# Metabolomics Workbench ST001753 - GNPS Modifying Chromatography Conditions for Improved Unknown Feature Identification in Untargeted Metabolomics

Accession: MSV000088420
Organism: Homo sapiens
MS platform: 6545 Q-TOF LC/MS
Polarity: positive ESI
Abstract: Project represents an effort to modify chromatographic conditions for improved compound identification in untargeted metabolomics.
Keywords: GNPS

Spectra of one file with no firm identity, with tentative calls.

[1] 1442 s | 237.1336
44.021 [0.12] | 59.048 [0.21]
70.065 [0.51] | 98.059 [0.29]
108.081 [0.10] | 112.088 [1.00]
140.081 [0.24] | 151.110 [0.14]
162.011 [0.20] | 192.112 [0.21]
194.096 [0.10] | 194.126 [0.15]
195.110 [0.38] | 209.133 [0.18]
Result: Mass differences fit CH3NO to 192.112. Small ions: 108.081 C7H10N+, 70.065 C4H8N+, 59.048 C3H7O+. Possible markers: 70.065 (proline immonium).

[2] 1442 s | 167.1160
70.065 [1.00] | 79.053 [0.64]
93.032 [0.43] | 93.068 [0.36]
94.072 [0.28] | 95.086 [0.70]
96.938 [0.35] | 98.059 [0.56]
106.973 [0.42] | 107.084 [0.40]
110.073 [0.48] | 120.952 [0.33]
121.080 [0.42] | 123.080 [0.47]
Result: Small ions: 70.065 C4H8N+. Possible markers: 70.065 (proline immonium).

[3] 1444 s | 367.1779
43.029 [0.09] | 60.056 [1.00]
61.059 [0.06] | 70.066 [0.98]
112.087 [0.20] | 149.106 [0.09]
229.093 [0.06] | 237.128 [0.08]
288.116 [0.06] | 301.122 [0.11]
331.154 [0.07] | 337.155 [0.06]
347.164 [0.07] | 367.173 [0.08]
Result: Small ions: 70.066 C4H8N+. Possible markers: 70.066 (proline immonium).

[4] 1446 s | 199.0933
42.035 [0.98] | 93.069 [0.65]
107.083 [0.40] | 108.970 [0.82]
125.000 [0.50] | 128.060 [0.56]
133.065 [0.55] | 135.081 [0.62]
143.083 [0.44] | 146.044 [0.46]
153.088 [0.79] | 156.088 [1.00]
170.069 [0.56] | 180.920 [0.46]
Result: Mass differences fit HNCO to 156.088, CH2O2 to 153.088.

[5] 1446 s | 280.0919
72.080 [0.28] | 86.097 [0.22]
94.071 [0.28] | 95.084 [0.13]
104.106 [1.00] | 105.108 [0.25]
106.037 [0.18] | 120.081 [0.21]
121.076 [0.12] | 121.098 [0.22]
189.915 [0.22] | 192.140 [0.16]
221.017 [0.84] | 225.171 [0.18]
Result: Tentatively Glycero-3-phosphocholine, C[N+](C)(C)CCOP(=O)([O-])OCC(O)CO (C8H20NO6P, [M+Na]+). Likely class: Glycerophospholipids. Confidence 0.62.
Peak assignments: 72.080 C4H10N+; 86.097 C5H12N+; 95.084 C7H11+; 104.106 C5H14NO+; 120.081 C8H10N+; 221.017 C5H11NaO6P+
Possible structures for C8H20NO6P [M+Na]+ (probability): Glycero-3-phosphocholine, C[N+](C)(C)CCOP(=O)([O-])OCC(O)CO: 0.62; beta-glycerylphosphocholine, C[N+](C)(C)CCOP(=O)([O-])OC(CO)CO: 0.07; something else: 0.31

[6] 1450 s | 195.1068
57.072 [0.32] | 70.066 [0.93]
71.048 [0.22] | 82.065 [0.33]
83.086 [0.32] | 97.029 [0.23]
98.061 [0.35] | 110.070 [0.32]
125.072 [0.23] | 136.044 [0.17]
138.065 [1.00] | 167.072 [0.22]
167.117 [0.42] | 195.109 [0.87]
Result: No annotation.

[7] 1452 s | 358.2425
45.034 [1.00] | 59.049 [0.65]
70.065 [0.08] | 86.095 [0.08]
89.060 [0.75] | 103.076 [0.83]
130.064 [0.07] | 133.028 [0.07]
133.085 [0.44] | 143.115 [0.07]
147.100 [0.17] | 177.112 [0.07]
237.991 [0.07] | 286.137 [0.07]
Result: [M+NH4]+ of C15H32O8, probably COCCOCCOCCOCCOCCOCCOCCO. Likely class: Organooxygen compounds. Confidence 0.72.
Peak assignments: 45.034 C2H5O+; 59.049 C3H7O+; 89.060 C4H9O2+; 103.076 C5H11O2+ (*CCOCCOC); 133.028 C8H5O2+; 133.085 C6H13O3+; 147.100 C7H15O3+ (*CCOCCOCCOC); 177.112 C8H17O4+
Possible structures for C15H32O8 [M+NH4]+ (probability): COCCOCCOCCOCCOCCOCCOCCO: 0.72; something else: 0.28

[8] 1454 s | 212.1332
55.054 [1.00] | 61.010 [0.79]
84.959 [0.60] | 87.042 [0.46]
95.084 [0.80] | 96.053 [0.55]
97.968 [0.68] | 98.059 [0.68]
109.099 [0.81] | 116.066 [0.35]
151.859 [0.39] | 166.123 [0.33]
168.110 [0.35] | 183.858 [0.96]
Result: Unassigned.

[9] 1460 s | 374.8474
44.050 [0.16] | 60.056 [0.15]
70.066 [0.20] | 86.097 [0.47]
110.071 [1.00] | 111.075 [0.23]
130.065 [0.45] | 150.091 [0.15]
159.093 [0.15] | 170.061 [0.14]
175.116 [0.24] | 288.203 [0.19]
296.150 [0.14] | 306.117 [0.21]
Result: Small ions: 130.065 C9H8N+, 86.097 C5H12N+, 70.066 C4H8N+, 44.050 C2H6N+. Possible markers: 130.065 (indole methylene), 86.097 (leucine or isoleucine immonium), 70.066 (proline immonium).

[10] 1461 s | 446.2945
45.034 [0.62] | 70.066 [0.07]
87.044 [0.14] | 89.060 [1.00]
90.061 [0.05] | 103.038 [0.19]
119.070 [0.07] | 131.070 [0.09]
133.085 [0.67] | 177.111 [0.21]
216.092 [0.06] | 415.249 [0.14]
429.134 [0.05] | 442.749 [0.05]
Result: Tentative composition C19H44NO10+. Confidence 0.54.
Peak assignments: 45.034 C2H5O+; 87.044 C4H7O2+; 89.060 C4H9O2+; 103.038 C4H7O3+; 119.070 C5H11O3+; 131.070 C6H11O3+; 133.085 C6H13O3+; 177.111 C8H17O4+

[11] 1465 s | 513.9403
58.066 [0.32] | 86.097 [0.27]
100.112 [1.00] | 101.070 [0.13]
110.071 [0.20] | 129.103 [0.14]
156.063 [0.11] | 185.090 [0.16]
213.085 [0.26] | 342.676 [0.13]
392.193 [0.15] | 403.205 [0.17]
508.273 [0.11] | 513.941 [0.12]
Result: Small ions: 129.103 C6H13N2O+, 101.070 C4H9N2O+, 100.112 C6H14N+, 86.097 C5H12N+, 58.066 C3H8N+. Possible markers: 86.097 (leucine or isoleucine immonium).

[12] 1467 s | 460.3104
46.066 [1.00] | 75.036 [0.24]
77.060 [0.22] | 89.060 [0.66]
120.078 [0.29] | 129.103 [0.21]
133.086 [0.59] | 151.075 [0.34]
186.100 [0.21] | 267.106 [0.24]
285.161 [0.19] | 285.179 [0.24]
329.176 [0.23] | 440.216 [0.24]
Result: Small ions: 129.103 C6H13N2O+, 89.060 C4H9O2+, 77.060 C3H9O2+, 46.066 C2H8N+. Possible markers: 89.060 (polyethylene glycol unit).

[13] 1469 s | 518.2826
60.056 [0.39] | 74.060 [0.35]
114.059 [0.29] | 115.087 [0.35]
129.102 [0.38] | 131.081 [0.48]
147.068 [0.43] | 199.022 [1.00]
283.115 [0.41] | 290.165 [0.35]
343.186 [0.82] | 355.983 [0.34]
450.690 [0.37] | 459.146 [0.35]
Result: Small ions: 115.087 C5H11N2O+, 74.060 C3H8NO+.

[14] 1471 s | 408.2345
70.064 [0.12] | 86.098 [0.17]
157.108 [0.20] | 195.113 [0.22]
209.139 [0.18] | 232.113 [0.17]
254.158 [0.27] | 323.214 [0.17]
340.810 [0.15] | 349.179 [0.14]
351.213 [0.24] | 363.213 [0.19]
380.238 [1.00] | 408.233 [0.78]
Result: Mass differences fit CO to 380.238, CH3NO to 363.213. Small ions: 70.064 C4H8N+.

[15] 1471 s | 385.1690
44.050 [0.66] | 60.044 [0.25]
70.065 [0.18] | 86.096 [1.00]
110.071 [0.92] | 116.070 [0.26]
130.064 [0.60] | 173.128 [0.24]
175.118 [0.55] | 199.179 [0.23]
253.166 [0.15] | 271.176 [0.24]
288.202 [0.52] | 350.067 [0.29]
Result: Small ions: 116.070 C5H10NO2+, 86.096 C5H12N+, 70.065 C4H8N+, 60.044 C2H6NO+, 44.050 C2H6N+. Possible markers: 86.096 (leucine or isoleucine immonium), 70.065 (proline immonium).

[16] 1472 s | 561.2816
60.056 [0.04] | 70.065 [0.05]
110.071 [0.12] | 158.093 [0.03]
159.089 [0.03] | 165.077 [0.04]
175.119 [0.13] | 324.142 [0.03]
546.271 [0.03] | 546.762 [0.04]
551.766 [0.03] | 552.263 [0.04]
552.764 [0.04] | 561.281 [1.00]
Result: Small ions: 70.065 C4H8N+. Possible markers: 70.065 (proline immonium).

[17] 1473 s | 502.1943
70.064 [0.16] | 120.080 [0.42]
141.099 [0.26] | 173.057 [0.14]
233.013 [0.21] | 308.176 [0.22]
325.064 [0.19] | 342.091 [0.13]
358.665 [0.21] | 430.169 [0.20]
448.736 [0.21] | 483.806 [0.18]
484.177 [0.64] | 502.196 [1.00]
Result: Small ions: 70.064 C4H8N+. Possible markers: 70.064 (proline immonium).

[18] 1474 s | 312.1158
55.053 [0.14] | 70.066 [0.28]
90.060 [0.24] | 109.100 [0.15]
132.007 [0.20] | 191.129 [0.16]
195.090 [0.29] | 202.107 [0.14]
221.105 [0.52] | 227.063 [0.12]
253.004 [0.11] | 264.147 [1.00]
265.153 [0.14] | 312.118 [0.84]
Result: C17H18N3OS+; most likely C17H17N3OS as [M+H]+. No structure assigned. Confidence 0.83.
Peak assignments: 55.053 C4H7+; 109.100 C8H13+; 195.090 C13H11N2+; 227.063 C13H11N2S+; 264.147 C17H18N3+; 312.118 C17H18N3OS+ (precursor)
Possible structures for C17H17N3OS [M+H]+ (probability): 6-piperazin-1-ylbenzo[b][1,4]benzothiazepin-2-ol, Oc1ccc2c(c1)Sc1ccccc1C(N1CCNCC1)=N2: 0.13; 6-piperazin-1-ylbenzo[b][1,4]benzothiazepine 11-oxide, O=S1c2ccccc2N=C(N2CCNCC2)c2ccccc21: 0.06; something else: 0.81

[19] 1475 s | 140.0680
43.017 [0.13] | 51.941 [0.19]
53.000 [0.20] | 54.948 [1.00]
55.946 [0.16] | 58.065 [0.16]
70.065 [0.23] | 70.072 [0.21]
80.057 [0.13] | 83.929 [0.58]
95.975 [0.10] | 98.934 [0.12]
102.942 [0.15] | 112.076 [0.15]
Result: Small ions: 70.065 C4H8N+, 58.065 C3H8N+, 43.017 C2H3O+. Possible markers: 70.065 (proline immonium).

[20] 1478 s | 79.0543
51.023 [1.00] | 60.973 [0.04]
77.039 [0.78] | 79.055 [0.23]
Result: Tentative composition C6H7+. Confidence 0.84.
Peak assignments: 51.023 C4H3+

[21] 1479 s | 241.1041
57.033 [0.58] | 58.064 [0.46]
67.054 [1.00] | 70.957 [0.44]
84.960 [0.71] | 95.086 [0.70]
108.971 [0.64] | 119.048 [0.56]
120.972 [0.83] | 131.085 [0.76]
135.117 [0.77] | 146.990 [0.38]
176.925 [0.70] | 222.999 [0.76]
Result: Small ions: 131.085 C10H11+, 95.086 C7H11+, 67.054 C5H7+, 58.064 C3H8N+, 57.033 C3H5O+.

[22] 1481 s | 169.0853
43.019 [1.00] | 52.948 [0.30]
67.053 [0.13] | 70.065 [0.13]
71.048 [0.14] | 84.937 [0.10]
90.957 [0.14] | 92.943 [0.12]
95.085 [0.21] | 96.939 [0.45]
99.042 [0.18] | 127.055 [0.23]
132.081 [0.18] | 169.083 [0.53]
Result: Mass differences fit C2H2O3 to 95.085. Small ions: 132.081 C9H10N+, 95.085 C7H11+, 43.019 C2H3O+.

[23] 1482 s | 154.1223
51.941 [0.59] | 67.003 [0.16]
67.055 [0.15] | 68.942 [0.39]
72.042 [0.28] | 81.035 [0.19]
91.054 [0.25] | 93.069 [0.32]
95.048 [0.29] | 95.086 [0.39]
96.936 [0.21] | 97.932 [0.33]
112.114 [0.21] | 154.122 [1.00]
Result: C9H16NO+; most likely C9H15NO as [M+H]+. No structure assigned.

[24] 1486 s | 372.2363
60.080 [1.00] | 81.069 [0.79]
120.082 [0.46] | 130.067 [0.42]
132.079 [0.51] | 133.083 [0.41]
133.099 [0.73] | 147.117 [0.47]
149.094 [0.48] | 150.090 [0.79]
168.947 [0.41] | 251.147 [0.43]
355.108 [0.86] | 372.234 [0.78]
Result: Small ions: 147.117 C11H15+, 120.082 C8H10N+, 81.069 C6H9+, 60.080 C3H10N+. Possible markers: 120.082 (phenylalanine immonium).

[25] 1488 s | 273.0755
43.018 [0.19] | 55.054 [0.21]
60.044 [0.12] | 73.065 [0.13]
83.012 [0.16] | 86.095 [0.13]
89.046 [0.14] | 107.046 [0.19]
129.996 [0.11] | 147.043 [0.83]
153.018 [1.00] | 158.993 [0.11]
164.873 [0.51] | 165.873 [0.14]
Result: Small ions: 86.095 C5H12N+, 83.012 C4H3O2+, 60.044 C2H6NO+, 55.054 C4H7+, 43.018 C2H3O+.

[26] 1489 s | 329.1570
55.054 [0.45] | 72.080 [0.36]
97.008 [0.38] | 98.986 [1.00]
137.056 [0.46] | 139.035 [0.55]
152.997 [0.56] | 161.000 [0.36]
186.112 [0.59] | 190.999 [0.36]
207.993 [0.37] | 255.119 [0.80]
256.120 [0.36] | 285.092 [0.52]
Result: Small ions: 72.080 C4H10N+, 55.054 C4H7+.

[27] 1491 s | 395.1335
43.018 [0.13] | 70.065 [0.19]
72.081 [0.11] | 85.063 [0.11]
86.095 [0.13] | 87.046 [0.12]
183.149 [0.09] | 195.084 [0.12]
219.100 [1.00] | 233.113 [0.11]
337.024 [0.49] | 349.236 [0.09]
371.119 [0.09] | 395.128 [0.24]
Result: Mass differences fit C6H8O6 to 219.100. Small ions: 86.095 C5H12N+, 72.081 C4H10N+, 70.065 C4H8N+, 43.018 C2H3O+. Possible markers: 70.065 (proline immonium).

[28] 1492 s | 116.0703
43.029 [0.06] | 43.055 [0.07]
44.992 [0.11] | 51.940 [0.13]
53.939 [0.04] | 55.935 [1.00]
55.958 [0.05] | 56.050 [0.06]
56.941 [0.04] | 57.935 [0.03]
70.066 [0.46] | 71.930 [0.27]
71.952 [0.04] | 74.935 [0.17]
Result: Composition C5H10NO2+; not identified further. Some main peaks are unassigned, so the spectrum may be mixed.

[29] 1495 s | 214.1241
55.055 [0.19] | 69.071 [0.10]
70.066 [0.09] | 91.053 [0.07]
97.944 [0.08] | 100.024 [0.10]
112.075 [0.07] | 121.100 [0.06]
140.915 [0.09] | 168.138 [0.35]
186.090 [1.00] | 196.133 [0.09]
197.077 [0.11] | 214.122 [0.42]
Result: Small ions: 70.066 C4H8N+, 69.071 C5H9+, 55.055 C4H7+.
